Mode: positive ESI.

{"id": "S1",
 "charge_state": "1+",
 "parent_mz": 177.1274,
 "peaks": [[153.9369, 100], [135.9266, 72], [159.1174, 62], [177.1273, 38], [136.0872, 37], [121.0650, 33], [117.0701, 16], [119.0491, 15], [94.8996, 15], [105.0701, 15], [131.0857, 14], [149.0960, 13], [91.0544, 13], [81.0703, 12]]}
Losses from the precursor: H2O to 159.1174, C2H4 to 149.0960, C2H6O to 131.0857, C4H8 to 121.0650. Fragments: 159.1174 C12H15+, 131.0857 C10H11+, 121.0650 C8H9O+, 119.0491 C8H7O+, 117.0701 C9H9+, 105.0701 C8H9+. The ion is C12H17O+. RT = 514 s

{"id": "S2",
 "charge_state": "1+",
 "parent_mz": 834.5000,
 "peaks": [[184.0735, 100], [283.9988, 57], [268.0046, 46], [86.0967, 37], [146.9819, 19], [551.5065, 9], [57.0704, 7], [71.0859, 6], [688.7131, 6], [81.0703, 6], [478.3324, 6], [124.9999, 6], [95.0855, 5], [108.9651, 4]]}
Low-mass fragments fit 95.0855 C7H11+, 86.0967 C5H12N+, 81.0703 C6H9+, 71.0859 C5H11+, 57.0704 C4H9+. No formula scored well. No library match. RT = 505 s

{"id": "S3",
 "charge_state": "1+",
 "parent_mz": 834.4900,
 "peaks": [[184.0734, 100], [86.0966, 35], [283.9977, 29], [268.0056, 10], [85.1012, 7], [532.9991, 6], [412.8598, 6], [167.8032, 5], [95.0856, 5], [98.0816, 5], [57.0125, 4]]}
Low-mass fragments fit 86.0966 C5H12N+, 85.1012 C6H13+. No formula scored well. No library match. RT = 475 s

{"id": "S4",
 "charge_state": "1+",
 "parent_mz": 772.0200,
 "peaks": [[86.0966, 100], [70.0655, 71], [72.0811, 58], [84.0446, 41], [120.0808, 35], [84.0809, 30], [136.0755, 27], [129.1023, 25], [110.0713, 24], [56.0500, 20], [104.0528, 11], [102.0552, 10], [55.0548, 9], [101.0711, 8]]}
Low-mass fragments fit 129.1023 C6H13N2O+, 120.0808 C8H10N+, 110.0713 C5H8N3+, 86.0966 C5H12N+, 84.0809 C5H10N+, 84.0446 C4H6NO+, 72.0811 C4H10N+, 70.0655 C4H8N+. No formula scored well. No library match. RT = 318 s

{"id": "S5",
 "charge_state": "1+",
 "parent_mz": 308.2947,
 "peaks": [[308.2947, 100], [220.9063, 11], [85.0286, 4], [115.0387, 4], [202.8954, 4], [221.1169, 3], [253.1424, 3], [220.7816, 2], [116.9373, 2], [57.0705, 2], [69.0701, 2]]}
Low-mass fragments fit 85.0286 C4H5O2+, 69.0701 C5H9+, 57.0705 C4H9+. No formula scored well. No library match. RT = 380 s

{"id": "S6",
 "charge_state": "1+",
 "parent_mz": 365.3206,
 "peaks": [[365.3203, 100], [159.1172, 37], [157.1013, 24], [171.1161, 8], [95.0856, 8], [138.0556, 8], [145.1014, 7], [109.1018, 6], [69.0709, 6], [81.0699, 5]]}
Fragments: 171.1161 C13H15+, 159.1172 C12H15+, 157.1013 C12H13+, 95.0856 C7H11+. Tentative composition C27H41+. RT = 534 s

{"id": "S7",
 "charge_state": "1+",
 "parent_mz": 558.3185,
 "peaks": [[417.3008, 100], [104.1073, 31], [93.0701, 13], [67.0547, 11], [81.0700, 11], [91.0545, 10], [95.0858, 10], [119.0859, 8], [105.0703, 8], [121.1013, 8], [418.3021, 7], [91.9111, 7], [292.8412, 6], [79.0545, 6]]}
Losses from the precursor: C2H8NO4P to 417.3008. Ion C28H49NO8P+, likely [M+H]+ of C28H48NO8P; structure open. Class: Glycerophospholipids. RT = 400 s

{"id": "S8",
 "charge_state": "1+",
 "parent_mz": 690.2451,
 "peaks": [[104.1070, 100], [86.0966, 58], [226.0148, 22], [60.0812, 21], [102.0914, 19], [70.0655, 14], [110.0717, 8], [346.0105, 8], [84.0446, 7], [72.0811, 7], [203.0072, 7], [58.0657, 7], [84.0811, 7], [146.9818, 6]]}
Low-mass fragments fit 104.1070 C5H14NO+, 102.0914 C5H12NO+, 86.0966 C5H12N+, 84.0446 C4H6NO+, 72.0811 C4H10N+, 70.0655 C4H8N+, 60.0812 C3H10N+, 58.0657 C3H8N+. No formula scored well. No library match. RT = 361 s

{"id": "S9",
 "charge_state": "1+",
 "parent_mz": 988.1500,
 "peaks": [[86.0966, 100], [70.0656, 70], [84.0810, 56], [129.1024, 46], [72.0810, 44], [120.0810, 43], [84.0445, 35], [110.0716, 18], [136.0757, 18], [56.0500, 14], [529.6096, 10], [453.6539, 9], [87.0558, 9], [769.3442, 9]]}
Low-mass fragments fit 129.1024 C6H13N2O+, 120.0810 C8H10N+, 110.0716 C5H8N3+, 86.0966 C5H12N+, 84.0810 C5H10N+, 84.0445 C4H6NO+, 72.0810 C4H10N+, 70.0656 C4H8N+. No formula scored well. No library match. RT = 378 s

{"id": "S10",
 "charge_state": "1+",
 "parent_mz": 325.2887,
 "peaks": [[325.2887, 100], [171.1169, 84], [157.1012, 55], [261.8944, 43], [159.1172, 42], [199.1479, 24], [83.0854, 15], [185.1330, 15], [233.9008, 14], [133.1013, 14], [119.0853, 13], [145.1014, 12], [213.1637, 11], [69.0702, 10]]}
Tentative composition C24H37+. RT = 513 s

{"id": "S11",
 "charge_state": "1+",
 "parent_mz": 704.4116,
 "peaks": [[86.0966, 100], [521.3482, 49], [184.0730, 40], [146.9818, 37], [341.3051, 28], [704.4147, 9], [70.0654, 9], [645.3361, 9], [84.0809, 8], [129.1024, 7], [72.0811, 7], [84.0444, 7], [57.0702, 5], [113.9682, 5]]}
A weak lead: PC 25:1;O3, C33H64NO11P, [M+Na]+. RT = 407 s

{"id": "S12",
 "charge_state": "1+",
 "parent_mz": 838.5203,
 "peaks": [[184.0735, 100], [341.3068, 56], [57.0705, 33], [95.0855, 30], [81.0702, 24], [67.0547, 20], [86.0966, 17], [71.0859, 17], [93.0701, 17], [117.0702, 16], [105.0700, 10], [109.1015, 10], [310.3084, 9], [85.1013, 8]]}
Low-mass fragments fit 117.0702 C9H9+, 95.0855 C7H11+, 93.0701 C7H9+, 86.0966 C5H12N+, 81.0702 C6H9+, 71.0859 C5H11+, 67.0547 C5H7+, 57.0705 C4H9+. No formula scored well. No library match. RT = 537 s

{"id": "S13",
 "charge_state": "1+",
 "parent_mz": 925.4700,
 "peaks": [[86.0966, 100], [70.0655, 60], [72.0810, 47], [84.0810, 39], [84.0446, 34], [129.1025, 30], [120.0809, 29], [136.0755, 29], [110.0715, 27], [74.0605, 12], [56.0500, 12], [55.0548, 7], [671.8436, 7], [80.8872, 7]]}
Low-mass fragments fit 129.1025 C6H13N2O+, 120.0809 C8H10N+, 110.0715 C5H8N3+, 86.0966 C5H12N+, 84.0810 C5H10N+, 84.0446 C4H6NO+, 72.0810 C4H10N+, 70.0655 C4H8N+. No formula scored well. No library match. RT = 387 s

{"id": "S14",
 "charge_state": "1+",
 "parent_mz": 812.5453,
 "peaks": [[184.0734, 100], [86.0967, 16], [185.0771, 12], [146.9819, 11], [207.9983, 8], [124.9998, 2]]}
The ion is C44H79NO10P+. Class: Glycerophospholipids. A better scan would help confirm this. RT = 538 s

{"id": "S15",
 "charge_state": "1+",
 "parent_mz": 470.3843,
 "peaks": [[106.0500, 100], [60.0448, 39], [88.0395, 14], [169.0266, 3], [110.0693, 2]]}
Low-mass fragments fit 106.0500 C3H8NO3+, 88.0395 C3H6NO2+, 60.0448 C2H6NO+. Tentative formulas, best first: C27H52NO5+ (87% of fragment height). Top candidate: [M+H]+ of C27H51NO5. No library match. RT = 474 s

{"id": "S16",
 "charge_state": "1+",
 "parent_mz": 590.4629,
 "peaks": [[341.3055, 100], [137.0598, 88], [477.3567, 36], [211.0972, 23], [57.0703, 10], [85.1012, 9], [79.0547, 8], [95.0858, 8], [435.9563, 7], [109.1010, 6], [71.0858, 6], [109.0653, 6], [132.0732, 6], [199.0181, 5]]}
Tentative formulas, best first: C32H64NO8+ (91% of fragment height). Under C32H64NO8+: fragment formulas: 477.3567 C29H49O5+, 341.3055 C21H41O3+, 137.0598 C8H9O2+. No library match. RT = 517 s

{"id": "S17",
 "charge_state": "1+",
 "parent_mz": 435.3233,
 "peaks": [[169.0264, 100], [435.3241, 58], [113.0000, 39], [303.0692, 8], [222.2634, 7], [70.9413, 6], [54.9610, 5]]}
Tentative formulas, best first: C23H48O5P+ (62% of fragment height). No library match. RT = 499 s

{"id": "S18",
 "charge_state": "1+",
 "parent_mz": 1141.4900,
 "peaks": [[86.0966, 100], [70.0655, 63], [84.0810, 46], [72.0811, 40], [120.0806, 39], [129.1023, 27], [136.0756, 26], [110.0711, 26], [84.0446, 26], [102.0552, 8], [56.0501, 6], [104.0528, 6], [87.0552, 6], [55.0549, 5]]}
Low-mass fragments fit 129.1023 C6H13N2O+, 120.0806 C8H10N+, 110.0711 C5H8N3+, 86.0966 C5H12N+, 84.0810 C5H10N+, 84.0446 C4H6NO+, 72.0811 C4H10N+, 70.0655 C4H8N+. No formula scored well. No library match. RT = 317 s

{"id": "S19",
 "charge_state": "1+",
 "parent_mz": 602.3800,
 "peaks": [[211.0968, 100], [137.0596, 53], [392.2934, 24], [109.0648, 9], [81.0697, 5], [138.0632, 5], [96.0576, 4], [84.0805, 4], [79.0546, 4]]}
Fragments: 211.0968 C11H15O4+, 137.0596 C8H9O2+. Probably PE 26:3, C31H56NO8P, as [M+H]+. RT = 436 s

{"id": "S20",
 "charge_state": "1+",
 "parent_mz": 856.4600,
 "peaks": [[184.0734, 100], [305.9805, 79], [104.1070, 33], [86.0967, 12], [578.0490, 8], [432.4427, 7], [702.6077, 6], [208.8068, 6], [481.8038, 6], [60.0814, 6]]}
Low-mass fragments fit 104.1070 C5H14NO+, 86.0967 C5H12N+, 60.0814 C3H10N+. No formula scored well. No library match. RT = 480 s

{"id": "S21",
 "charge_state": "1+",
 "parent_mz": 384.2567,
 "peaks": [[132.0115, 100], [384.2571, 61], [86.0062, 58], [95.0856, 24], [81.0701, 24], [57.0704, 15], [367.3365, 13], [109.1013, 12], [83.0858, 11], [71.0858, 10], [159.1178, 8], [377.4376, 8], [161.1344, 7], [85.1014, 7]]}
Tentative formulas, best first: C21H38NO3S+ (73% of fragment height). Top candidate: [M+H]+ of C21H37NO3S. Under C21H38NO3S+: main product ions: 132.0115 C4H6NO2S+, 95.0856 C7H11+, 86.0062 C3H4NS+. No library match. RT = 521 s

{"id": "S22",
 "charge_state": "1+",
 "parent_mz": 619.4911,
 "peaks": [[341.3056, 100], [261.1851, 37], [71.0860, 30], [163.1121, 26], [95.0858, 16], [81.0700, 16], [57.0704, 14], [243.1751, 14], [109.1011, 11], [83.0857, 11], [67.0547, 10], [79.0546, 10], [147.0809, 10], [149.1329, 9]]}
Low-mass fragments fit 163.1121 C11H15O+, 109.1011 C8H13+, 95.0858 C7H11+, 83.0857 C6H11+, 81.0700 C6H9+, 71.0860 C5H11+, 67.0547 C5H7+, 57.0704 C4H9+. Tentative formulas, best first: C38H67O6+ (86% of fragment height). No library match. RT = 576 s

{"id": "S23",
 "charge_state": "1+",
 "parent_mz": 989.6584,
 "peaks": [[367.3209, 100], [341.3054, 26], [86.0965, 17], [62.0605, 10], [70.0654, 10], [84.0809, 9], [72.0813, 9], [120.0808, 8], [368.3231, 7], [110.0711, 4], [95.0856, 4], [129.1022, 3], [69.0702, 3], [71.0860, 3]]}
Low-mass fragments fit 120.0808 C8H10N+, 86.0965 C5H12N+, 84.0809 C5H10N+, 72.0813 C4H10N+, 70.0654 C4H8N+, 62.0605 C2H8NO+. No formula scored well. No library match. RT = 409 s

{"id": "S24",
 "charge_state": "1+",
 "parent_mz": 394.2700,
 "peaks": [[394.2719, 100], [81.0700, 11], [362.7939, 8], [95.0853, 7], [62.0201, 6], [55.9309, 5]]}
Tentative composition C24H37NNaO2+. This ion alone may not settle the call. RT = 418 s

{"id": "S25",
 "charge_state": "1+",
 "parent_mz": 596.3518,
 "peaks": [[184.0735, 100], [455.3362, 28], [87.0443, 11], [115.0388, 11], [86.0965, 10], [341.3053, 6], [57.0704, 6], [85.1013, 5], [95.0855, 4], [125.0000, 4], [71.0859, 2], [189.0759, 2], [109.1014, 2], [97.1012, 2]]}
Low-mass fragments fit 115.0388 C5H7O3+, 87.0443 C4H7O2+, 86.0965 C5H12N+, 57.0704 C4H9+. No formula scored well. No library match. RT = 418 s

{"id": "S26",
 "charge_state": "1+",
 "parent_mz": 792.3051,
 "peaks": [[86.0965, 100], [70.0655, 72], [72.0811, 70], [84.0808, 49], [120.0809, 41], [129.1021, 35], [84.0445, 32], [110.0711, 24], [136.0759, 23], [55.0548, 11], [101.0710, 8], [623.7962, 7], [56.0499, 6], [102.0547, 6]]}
Low-mass fragments fit 136.0759 C8H10NO+, 120.0809 C8H10N+, 110.0711 C5H8N3+, 86.0965 C5H12N+, 84.0808 C5H10N+, 84.0445 C4H6NO+, 72.0811 C4H10N+, 70.0655 C4H8N+. No formula scored well. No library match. RT = 368 s

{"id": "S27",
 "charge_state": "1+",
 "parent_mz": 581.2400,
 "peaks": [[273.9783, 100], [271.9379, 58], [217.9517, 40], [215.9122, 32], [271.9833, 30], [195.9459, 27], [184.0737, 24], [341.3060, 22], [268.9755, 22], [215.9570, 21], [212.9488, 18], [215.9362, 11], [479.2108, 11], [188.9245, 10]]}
No formula scored well. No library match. RT = 408 s

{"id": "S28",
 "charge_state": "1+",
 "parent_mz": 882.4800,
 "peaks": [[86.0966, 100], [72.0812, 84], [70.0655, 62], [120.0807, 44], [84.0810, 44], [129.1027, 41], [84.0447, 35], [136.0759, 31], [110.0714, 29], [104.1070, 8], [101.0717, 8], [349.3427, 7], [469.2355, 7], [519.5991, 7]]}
Low-mass fragments fit 136.0759 C8H10NO+, 129.1027 C6H13N2O+, 120.0807 C8H10N+, 86.0966 C5H12N+, 84.0810 C5H10N+, 84.0447 C4H6NO+, 72.0812 C4H10N+, 70.0655 C4H8N+. No formula scored well. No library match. RT = 362 s

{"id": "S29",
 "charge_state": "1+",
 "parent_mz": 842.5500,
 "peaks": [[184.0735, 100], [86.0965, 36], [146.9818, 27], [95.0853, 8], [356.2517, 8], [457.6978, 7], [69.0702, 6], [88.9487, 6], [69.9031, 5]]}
Low-mass fragments fit 95.0853 C7H11+, 86.0965 C5H12N+, 69.0702 C5H9+. No formula scored well. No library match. RT = 512 s

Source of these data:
Species: Mus musculus
Instrument: Q Exactive
Study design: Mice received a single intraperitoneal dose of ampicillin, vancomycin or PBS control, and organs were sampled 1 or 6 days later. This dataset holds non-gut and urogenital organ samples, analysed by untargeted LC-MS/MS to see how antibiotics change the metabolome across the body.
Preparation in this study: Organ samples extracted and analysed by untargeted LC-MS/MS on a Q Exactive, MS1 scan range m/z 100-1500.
Sex: female
Material: brain
Project: ABX 3D Mouse Plates 22-28
